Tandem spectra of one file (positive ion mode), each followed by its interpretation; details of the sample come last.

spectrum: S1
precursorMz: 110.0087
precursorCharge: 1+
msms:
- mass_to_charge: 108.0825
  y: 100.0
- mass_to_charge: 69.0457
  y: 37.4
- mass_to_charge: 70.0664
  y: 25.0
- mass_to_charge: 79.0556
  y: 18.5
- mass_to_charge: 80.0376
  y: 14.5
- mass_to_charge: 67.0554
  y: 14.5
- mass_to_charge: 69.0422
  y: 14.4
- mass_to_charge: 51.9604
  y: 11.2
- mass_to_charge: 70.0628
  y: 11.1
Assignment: No confident match or formula. Elutes at 6.4 min.

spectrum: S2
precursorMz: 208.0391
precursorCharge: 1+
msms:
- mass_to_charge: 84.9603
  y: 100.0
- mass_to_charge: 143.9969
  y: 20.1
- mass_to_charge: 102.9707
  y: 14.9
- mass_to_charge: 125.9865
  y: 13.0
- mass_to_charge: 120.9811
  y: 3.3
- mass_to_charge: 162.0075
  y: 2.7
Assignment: Probably not a sample metabolite as such: calcium adduct ion, CaC7H10N3O2+. Elutes at 6.4 min.

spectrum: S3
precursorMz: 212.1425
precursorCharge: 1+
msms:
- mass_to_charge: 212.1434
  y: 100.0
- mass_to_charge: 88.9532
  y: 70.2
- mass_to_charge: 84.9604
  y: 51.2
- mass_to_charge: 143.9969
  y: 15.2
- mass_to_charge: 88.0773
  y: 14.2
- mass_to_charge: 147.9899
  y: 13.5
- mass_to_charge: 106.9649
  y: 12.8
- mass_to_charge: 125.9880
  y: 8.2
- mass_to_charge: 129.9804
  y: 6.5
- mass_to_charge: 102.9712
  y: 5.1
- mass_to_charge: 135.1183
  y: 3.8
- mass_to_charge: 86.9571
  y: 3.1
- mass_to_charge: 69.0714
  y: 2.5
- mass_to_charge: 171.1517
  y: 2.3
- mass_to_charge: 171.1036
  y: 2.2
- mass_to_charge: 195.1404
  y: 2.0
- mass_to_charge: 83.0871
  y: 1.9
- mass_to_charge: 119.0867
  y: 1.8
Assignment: Tentative composition C13H19NNa+. This ion alone may not settle the call. Much of the strong signal is not assigned to this ion. Elutes at 6.4 min.

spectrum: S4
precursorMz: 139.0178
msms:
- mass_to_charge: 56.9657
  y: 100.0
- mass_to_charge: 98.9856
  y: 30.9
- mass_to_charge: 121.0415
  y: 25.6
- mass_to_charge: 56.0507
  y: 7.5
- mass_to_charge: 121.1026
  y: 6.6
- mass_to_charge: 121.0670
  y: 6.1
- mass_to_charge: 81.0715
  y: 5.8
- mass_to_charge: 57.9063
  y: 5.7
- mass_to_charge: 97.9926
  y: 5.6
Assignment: Probably not a sample metabolite as such: calcium adduct ion, CaC4H7N2O+. This scan alone may not settle the call. Elutes at 6.4 min.

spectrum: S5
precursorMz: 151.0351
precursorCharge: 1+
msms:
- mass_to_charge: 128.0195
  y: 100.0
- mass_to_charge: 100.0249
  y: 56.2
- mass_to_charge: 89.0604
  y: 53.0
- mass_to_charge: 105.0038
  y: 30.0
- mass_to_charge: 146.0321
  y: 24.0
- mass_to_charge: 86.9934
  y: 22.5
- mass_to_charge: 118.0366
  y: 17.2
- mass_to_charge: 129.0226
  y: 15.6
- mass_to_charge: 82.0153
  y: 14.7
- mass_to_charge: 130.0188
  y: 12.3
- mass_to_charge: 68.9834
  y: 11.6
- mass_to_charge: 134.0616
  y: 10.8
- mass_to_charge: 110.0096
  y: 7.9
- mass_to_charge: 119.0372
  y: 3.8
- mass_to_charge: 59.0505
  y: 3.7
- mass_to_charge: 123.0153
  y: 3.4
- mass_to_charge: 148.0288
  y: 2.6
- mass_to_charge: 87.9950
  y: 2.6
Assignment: Probably not a sample metabolite as such: magnesium adduct ion, MgC5H7N2O2+. Elutes at 6.4 min.

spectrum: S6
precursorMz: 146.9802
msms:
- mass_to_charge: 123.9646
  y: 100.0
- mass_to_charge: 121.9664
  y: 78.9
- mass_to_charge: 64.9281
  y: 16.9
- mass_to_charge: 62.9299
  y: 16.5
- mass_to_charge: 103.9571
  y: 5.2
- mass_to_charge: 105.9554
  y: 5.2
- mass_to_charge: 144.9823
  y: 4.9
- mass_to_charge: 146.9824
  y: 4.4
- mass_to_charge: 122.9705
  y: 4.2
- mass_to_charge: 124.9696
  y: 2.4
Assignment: Reads as inorganic or metal-containing ion. Elutes at 6.4 min.

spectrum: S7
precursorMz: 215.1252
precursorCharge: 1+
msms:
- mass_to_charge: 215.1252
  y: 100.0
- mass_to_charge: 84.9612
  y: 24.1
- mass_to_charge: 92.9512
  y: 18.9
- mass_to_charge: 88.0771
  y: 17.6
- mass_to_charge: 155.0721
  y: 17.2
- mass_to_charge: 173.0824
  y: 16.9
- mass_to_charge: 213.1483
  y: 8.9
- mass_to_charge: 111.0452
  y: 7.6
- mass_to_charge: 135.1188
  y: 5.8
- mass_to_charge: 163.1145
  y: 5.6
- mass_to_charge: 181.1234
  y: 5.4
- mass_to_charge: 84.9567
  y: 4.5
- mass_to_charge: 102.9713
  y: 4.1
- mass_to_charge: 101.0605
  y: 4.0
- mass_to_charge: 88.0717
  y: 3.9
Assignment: Fragments with one fitting formula: 135.1188 C10H15+. Elutes at 6.4 min.

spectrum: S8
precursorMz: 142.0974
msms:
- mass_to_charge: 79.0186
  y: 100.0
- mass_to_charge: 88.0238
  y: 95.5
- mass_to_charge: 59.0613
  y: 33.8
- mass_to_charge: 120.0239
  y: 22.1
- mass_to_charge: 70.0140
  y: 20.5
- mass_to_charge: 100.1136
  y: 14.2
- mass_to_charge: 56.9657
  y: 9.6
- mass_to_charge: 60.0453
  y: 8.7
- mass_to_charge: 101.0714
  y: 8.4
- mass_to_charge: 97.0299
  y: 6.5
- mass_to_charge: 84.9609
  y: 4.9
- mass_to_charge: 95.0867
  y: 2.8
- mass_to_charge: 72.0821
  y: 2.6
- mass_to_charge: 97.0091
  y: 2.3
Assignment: C6H12N3O+; most likely C6H11N3O as [M+H]+. No structure assigned. Much of the strong signal is not assigned to this ion. Elutes at 6.4 min.

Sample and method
Species named by the depositors: Law enforcement seizures, Powder
Preparation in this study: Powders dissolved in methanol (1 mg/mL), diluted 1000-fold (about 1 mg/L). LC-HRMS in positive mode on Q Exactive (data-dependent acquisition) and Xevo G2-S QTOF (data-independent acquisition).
Extract: methanol
Material: seized new psychoactive substance powder dissolved in methanol
Study: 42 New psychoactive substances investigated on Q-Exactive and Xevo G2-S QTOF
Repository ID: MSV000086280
